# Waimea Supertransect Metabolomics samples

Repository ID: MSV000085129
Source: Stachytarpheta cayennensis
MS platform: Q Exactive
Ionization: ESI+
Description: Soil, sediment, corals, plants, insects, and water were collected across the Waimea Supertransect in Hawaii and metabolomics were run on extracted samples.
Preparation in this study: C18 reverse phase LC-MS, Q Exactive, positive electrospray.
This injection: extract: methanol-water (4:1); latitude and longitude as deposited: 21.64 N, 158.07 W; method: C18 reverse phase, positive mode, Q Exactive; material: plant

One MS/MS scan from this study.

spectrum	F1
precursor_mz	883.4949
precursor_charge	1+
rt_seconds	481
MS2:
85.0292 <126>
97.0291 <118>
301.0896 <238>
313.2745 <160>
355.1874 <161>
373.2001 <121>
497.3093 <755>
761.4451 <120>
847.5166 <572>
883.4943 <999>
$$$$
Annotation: Small ions: 97.0291 C5H5O2+, 85.0292 C4H5O2+.
